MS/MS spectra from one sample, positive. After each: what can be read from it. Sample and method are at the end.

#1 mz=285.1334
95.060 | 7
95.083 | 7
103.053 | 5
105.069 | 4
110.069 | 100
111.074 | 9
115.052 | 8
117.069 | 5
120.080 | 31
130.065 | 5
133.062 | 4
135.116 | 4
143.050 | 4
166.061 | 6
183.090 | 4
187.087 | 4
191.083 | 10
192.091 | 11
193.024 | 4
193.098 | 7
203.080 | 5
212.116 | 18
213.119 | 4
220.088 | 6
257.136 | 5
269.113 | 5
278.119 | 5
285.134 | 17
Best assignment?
Ion formula probably C15H17N4O2+. A better scan would help confirm this. Some main peaks are unassigned, so the spectrum may be mixed. Elutes at 1.7 min.

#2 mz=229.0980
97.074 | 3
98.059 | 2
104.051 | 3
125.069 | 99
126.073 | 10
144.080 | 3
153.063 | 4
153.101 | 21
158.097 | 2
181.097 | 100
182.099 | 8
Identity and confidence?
Ion formula probably C10H17N2O2S+. This spectrum alone may not be enough to confirm it. Elutes at 3.2 min.
Candidates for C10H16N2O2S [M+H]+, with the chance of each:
30% cyclo(methionylpropyl), CSCCC1NC(=O)C2CCCN2C1=O
70% not listed
Peaks:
153.101 C8H13N2O+ (C2H4OS lost)
125.069 C6H9N2O+

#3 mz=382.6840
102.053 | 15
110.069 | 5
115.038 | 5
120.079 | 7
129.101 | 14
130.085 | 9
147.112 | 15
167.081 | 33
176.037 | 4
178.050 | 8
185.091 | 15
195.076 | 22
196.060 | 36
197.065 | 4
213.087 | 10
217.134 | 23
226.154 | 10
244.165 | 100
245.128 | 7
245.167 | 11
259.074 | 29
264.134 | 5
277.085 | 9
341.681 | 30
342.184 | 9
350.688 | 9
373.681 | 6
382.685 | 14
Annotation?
Low-mass fragments fit 130.085 C6H12NO2+, 120.079 C8H10N+, 110.069 C5H8N3+, 102.053 C4H8NO2+. Elutes at 3.6 min.

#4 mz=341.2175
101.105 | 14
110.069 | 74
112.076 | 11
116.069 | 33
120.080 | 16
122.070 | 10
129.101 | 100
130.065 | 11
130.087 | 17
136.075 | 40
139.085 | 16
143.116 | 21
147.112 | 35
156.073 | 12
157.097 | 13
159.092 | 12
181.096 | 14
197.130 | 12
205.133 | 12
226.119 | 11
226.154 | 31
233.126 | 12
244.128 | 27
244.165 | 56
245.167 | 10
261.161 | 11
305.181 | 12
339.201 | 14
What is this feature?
[M+H]+ of C16H28N4O4; a weak lead is prolylprolyllysine, NCCCCC(NC(=O)C1CCCN1C(=O)C1CCCN1)C(=O)O or something close to it. A better scan would help confirm this. Elutes at 3.4 min.
Candidates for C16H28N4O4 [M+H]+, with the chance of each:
6% prolylprolyllysine, NCCCCC(NC(=O)C1CCCN1C(=O)C1CCCN1)C(=O)O
5% Pro-Lys-Pro, NCCCCC(NC(=O)C1CCCN1)C(=O)N1CCCC1C(=O)O
89% not listed
Peaks:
244.128 C10H18N3O4+ (C6H11N lost)
233.126 C13H17N2O2+
181.096 C9H13N2O2+
147.112 C6H15N2O2+
143.116 C7H15N2O+
139.085 C7H11N2O+
136.075 C8H10NO+
130.065 C9H8N+
129.101 C6H13N2O+
122.070 C6H8N3+
120.080 C8H10N+
116.069 C5H10NO2+
110.069 C5H8N3+

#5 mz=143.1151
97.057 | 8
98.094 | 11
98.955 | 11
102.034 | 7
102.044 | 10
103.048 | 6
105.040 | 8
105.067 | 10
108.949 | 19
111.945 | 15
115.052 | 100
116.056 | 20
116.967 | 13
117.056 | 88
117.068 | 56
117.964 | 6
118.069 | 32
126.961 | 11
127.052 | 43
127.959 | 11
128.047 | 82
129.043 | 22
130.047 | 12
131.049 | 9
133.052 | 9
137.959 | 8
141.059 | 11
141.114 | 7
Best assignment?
Mass differences fit CH3NO to 98.094. Elutes at 3.8 min.

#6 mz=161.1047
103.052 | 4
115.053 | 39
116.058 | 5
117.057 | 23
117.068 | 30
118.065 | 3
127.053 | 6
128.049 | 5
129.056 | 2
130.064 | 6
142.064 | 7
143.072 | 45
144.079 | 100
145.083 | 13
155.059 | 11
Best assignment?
Low-mass fragments fit 144.079 C10H10N+, 130.064 C9H8N+, 115.053 C9H7+. Elutes at 1.7 min.

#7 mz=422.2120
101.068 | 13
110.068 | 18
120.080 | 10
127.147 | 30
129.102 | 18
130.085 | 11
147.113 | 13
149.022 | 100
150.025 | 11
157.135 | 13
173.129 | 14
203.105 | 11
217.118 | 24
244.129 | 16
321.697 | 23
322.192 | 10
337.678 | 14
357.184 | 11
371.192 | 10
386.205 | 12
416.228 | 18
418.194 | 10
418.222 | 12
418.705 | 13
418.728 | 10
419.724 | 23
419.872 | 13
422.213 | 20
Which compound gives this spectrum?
Low-mass fragments fit 130.085 C6H12NO2+, 127.147 C9H19+, 120.080 C8H10N+. Elutes at 3.7 min.

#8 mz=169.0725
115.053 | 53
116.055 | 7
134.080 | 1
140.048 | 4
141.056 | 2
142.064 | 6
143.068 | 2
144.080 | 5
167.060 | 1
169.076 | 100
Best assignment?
Low-mass fragments fit 115.053 C9H7+. Elutes at 3.8 min.

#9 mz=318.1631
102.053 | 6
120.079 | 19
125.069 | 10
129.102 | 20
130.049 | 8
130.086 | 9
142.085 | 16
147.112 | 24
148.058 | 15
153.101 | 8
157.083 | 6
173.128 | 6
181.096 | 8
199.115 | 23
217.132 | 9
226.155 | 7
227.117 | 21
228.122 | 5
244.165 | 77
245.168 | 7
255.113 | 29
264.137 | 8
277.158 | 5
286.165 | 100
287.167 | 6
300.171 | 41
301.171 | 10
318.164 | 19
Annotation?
Ion formula probably C13H24N3O6+. This spectrum alone may not be enough to confirm it. Elutes at 3.3 min.

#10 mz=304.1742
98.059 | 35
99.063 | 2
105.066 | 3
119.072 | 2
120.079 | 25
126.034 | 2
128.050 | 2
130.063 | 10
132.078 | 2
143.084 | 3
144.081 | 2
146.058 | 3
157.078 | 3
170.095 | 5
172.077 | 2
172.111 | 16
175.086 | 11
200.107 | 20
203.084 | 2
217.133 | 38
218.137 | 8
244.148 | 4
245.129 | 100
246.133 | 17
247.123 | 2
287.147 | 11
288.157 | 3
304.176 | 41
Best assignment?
Composition C15H22N5O2+; not identified further. Elutes at 1.7 min.

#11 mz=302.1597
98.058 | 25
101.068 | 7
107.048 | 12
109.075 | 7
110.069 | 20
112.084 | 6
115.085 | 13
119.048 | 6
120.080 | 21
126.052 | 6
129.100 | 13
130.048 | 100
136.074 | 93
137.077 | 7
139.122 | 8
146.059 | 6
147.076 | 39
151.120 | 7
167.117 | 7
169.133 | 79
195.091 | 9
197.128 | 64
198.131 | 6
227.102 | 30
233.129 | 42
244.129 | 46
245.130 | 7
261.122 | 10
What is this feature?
Low-mass fragments fit 167.117 C9H15N2O+, 139.122 C8H15N2+, 130.048 C5H8NO3+, 120.080 C8H10N+, 115.085 C5H11N2O+, 110.069 C5H8N3+, 109.075 C6H9N2+. Elutes at 3.6 min.

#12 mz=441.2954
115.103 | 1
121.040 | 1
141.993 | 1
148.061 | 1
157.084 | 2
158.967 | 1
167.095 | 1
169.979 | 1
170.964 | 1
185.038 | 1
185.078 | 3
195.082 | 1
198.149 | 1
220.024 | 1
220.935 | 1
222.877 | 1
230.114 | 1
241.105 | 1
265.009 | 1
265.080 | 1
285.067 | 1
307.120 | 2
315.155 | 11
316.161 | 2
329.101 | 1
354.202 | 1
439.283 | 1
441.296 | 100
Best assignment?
Ion formula probably C26H42NaO4+. Likely class: Benzene and substituted derivatives. Elutes at 1.5 min.
Candidates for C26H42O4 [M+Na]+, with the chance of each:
26% Diisononyl phthalate, CC(C)CCCCCCOC(=O)c1ccccc1C(=O)OCCCCCCC(C)C
6% bis(2-ethylheptyl) benzene-1,2-dicarboxylate, CCCCCC(CC)COC(=O)c1ccccc1C(=O)OCC(CC)CCCCC
68% not listed
Peaks:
441.296 C26H42NaO4+ precursor
316.161 C17H25NaO4+•
315.155 C17H24NaO4+
185.078 C9H13O4+
157.084 C8H13O3+

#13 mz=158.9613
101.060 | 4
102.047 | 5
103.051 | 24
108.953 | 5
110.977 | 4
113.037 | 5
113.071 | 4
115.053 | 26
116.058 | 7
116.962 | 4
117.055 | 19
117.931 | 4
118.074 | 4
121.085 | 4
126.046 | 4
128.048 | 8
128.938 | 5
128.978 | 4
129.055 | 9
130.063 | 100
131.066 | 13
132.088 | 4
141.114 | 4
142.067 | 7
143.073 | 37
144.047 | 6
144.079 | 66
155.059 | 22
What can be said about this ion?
No confident match or formula. Elutes at 1.6 min.

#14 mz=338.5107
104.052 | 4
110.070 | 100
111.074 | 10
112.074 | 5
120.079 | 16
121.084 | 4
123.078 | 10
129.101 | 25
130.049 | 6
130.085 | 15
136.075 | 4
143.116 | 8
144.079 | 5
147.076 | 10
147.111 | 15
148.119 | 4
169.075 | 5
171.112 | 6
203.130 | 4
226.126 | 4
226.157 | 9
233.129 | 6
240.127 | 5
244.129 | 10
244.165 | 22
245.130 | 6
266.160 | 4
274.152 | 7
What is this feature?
Low-mass fragments fit 130.049 C5H8NO3+, 129.101 C6H13N2O+, 120.079 C8H10N+, 110.070 C5H8N3+. Elutes at 3.5 min.

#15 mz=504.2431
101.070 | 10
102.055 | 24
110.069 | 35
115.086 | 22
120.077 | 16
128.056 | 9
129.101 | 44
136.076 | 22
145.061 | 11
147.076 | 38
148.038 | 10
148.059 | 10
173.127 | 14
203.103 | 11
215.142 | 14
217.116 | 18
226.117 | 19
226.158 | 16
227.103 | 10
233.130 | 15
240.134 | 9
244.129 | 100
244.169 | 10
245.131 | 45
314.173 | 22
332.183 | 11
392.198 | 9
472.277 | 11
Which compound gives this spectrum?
C24H34N5O7+; most likely C24H33N5O7 as [M+H]+. No structure assigned. Likely class: Polypeptides. A better scan would help confirm this. Elutes at 3.8 min.
Candidates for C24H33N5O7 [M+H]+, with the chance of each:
17% NC(=O)CCC(NC(=O)C1CCCN1C(=O)C(Cc1ccc(O)cc1)NC(=O)C1CCCN1)C(=O)O (in silico)
83% not listed
Peaks:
332.183 C19H26NO4+
314.173 C19H24NO3+
233.130 C18H17+
227.103 C13H13N3O+•
226.158 C16H20N+
226.117 C10H16N3O3+
217.116 C9H17N2O4+
215.142 C15H19O+
203.103 C11H13N3O+•
173.127 C8H17N2O2+
148.038 C8H6NO2+
147.076 C5H11N2O3+
129.101 C6H13N2O+
115.086 C5H11N2O+
110.069 C5H8N3+
102.055 C4H8NO2+
101.070 C4H9N2O+

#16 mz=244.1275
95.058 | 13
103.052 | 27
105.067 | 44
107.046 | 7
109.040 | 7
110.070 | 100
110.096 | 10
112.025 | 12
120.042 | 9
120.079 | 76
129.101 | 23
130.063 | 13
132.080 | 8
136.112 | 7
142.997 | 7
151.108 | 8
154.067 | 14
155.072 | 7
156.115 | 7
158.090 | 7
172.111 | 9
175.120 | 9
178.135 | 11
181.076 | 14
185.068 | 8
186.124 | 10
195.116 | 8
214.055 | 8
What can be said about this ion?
Low-mass fragments fit 120.079 C8H10N+, 110.096 C7H12N+, 110.070 C5H8N3+. Elutes at 3.9 min.

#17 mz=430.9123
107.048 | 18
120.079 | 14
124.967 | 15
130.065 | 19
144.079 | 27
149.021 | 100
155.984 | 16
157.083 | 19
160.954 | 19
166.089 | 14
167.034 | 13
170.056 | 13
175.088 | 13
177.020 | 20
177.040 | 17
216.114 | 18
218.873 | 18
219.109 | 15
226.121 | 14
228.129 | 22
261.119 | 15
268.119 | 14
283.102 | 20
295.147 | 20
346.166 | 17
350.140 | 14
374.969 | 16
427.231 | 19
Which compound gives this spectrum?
Low-mass fragments fit 144.079 C10H10N+, 130.065 C9H8N+. Elutes at 1.6 min.

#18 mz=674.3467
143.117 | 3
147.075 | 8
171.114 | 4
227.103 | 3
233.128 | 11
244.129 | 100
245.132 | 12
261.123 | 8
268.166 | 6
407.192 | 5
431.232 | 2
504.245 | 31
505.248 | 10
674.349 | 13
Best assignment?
[M+H]+ of C32H47N7O9; a weak lead is CC(N)C(=O)NC(C(=O)N1CCCC1C(=O)NC(Cc1ccc(O)cc1)C(=O)N1CCCC1C(=O)NC(CCC(N)=O)C(=O)O)C(C)C or something close to it. Elutes at 3.8 min.
Candidates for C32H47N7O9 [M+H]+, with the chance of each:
51% CC(N)C(=O)NC(C(=O)N1CCCC1C(=O)NC(Cc1ccc(O)cc1)C(=O)N1CCCC1C(=O)NC(CCC(N)=O)C(=O)O)C(C)C
49% not listed
Peaks:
674.349 C32H48N7O9+ precursor
504.245 C29H34N3O5+
407.192 C24H27N2O4+
244.129 C11H14N7+
147.075 C5H11N2O3+

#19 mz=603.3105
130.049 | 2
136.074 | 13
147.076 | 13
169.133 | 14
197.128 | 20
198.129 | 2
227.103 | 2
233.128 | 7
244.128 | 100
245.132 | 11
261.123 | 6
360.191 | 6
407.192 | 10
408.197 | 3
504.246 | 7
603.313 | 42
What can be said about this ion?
[M+H]+ of C29H42N6O8; probably CC(C)C(N)C(=O)N1CCCC1C(=O)NC(Cc1ccc(O)cc1)C(=O)N1CCCC1C(=O)NC(CCC(N)=O)C(=O)O or a near isomer. Likely class: Polypeptides. Elutes at 3.6 min.
Candidates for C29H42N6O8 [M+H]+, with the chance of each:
78% CC(C)C(N)C(=O)N1CCCC1C(=O)NC(Cc1ccc(O)cc1)C(=O)N1CCCC1C(=O)NC(CCC(N)=O)C(=O)O
22% not listed
Peaks:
603.313 C29H43N6O8+ precursor
407.192 C24H27N2O4+
360.191 C24H26NO2+
147.076 C5H11N2O3+
136.074 C8H10NO+

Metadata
Species: Xenorhabdus
Acquired on: impact
Preparation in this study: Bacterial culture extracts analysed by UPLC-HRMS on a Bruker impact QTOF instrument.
Title: Xenorhabdus Photorhabdus GoetheUni
